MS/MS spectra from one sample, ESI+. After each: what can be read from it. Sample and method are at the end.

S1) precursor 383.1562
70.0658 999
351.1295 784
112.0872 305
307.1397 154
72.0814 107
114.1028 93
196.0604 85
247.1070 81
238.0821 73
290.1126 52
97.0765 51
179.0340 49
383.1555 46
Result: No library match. No formula scored well. By mass alone: 114.1028 C5H12N3+, 112.0872 C5H10N3+, 97.0765 C5H9N2+. It comes off at 97 s.

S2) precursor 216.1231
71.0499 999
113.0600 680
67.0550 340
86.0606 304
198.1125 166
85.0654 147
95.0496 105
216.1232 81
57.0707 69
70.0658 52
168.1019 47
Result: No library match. No formula scored well. By mass alone: 113.0600 C6H9O2+, 95.0496 C6H7O+, 86.0606 C4H8NO+, 85.0654 C5H9O+. It comes off at 95 s.

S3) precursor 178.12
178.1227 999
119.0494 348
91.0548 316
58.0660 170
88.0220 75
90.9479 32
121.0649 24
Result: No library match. No formula scored well. It comes off at 93 s.

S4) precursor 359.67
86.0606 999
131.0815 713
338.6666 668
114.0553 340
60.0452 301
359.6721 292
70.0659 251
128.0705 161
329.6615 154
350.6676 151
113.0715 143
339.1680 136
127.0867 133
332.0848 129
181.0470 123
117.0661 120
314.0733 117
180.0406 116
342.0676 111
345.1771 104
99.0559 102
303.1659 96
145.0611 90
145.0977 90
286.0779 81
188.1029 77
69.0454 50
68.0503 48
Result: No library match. No formula scored well. By mass alone: 145.0977 C6H13N2O2+, 145.0611 C5H9N2O3+, 131.0815 C5H11N2O2+, 128.0705 C6H10NO2+, 127.0867 C6H11N2O+, 117.0661 C4H9N2O2+, 114.0553 C5H8NO2+, 113.0715 C5H9N2O+, 99.0559 C4H7N2O+, 86.0606 C4H8NO+. It comes off at 97 s.

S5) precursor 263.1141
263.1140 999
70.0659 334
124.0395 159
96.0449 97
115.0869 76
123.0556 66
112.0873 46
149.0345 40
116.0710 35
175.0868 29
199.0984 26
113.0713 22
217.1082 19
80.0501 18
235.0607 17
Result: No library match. No formula scored well. By mass alone: 149.0345 C7H5N2O2+, 124.0395 C6H6NO2+, 123.0556 C6H7N2O+, 116.0710 C5H10NO2+, 115.0869 C5H11N2O+, 113.0713 C5H9N2O+, 112.0873 C5H10N3+, 96.0449 C5H6NO+, 80.0501 C5H6N+. It comes off at 92 s.

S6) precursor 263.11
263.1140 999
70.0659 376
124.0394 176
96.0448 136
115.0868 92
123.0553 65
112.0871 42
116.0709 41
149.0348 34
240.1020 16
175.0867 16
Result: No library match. No formula scored well. By mass alone: 124.0394 C6H6NO2+, 123.0553 C6H7N2O+, 116.0709 C5H10NO2+, 115.0868 C5H11N2O+, 112.0871 C5H10N3+, 96.0448 C5H6NO+. It comes off at 95 s.

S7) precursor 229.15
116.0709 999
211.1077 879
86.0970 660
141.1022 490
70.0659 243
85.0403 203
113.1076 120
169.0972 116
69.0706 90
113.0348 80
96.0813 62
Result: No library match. No formula scored well. By mass alone: 113.1076 C6H13N2+, 96.0813 C6H10N+, 86.0970 C5H12N+. It comes off at 83 s.

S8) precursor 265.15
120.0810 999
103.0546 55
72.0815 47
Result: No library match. No formula scored well. By mass alone: 120.0810 C8H10N+. It comes off at 93 s.

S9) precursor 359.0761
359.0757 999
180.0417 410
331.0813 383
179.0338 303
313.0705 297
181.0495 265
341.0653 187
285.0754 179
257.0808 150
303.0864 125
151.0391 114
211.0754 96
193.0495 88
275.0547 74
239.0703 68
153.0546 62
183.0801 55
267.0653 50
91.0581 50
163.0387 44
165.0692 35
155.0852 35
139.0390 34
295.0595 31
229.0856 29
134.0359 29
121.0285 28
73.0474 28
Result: The ion at 180.0417 would be the monomer if this is a proton-bound dimer. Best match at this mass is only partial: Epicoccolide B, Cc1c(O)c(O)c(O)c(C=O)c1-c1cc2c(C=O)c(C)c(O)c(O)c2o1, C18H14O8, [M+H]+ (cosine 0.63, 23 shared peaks). No formula scored well. By mass alone: 153.0546 C8H9O3+, 139.0390 C7H7O3+. It comes off at 93 s.

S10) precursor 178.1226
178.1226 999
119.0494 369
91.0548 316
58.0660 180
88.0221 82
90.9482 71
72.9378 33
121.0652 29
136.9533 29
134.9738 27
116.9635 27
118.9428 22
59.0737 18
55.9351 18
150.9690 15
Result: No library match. No formula scored well. By mass alone: 121.0652 C8H9O+, 91.0548 C7H7+. It comes off at 73 s.

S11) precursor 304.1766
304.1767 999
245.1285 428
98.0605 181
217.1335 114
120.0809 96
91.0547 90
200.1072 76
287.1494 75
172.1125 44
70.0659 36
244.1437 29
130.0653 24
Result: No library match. No formula scored well. By mass alone: 130.0653 C9H8N+, 120.0809 C8H10N+, 98.0605 C5H8NO+, 91.0547 C7H7+. It comes off at 73 s.

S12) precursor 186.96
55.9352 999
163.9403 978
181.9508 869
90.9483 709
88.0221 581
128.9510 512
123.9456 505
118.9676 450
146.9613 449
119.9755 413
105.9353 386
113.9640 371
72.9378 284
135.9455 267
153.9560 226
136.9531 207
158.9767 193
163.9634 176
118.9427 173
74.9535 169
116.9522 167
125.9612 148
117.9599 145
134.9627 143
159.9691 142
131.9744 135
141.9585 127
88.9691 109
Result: Reads as inorganic or metal-containing ion. (p = 0.80). It comes off at 74 s.

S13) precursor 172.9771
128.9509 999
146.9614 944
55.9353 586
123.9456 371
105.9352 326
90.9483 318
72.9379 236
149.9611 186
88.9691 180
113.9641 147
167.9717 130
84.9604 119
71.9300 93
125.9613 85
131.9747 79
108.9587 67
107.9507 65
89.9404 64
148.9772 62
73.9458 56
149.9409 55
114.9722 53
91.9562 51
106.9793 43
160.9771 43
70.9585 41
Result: Reads as inorganic or metal-containing ion. (p = 0.80). It comes off at 80 s.

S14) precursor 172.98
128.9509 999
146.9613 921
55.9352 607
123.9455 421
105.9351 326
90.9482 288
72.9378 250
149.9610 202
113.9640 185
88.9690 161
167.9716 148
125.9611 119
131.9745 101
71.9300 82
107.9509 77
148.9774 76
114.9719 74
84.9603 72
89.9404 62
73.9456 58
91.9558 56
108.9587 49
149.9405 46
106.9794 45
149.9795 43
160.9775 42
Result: Reads as inorganic or metal-containing ion. (p = 0.80). It comes off at 96 s.

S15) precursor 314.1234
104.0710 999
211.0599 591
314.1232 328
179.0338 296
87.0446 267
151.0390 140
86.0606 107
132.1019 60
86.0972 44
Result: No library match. No formula scored well. By mass alone: 151.0390 C8H7O3+, 132.1019 C6H14NO2+, 104.0710 C4H10NO2+, 87.0446 C4H7O2+, 86.0606 C4H8NO+. It comes off at 96 s.

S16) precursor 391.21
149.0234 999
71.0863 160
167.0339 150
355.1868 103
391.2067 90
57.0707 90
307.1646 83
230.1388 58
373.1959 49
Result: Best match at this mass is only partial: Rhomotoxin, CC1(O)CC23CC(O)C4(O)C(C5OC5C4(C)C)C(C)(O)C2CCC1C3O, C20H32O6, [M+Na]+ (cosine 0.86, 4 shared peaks). No formula scored well. By mass alone: 149.0234 C8H5O3+. It comes off at 96 s.

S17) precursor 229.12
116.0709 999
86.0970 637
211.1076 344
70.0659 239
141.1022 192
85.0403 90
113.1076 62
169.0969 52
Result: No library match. No formula scored well. By mass alone: 141.1022 C7H13N2O+, 116.0709 C5H10NO2+, 113.1076 C6H13N2+, 86.0970 C5H12N+, 85.0403 C3H5N2O+. It comes off at 86 s.

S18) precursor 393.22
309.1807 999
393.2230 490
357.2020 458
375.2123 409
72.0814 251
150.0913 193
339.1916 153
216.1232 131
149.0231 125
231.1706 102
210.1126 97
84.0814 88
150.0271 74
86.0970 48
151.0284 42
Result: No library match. No formula scored well. By mass alone: 150.0913 C9H12NO+, 84.0814 C5H10N+. It comes off at 89 s.

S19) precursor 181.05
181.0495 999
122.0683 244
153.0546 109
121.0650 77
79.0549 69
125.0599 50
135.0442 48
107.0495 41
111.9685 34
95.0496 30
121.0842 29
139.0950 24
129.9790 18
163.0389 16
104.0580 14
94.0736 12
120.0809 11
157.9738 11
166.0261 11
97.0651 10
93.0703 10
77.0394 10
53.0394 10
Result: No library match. No formula scored well. By mass alone: 153.0546 C8H9O3+, 125.0599 C7H9O2+, 121.0650 C8H9O+, 107.0495 C7H7O+, 95.0496 C6H7O+. It comes off at 91 s.

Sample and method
Organism: Epicoccum nigrum
Instrument: Q Exactive Plus
Preparation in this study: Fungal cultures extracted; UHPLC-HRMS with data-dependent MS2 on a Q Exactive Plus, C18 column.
Method: UHPLC-HRMS ddMS2 C18 Q Exactive Plus
Data set: environmental fungi dataset 01
Tags: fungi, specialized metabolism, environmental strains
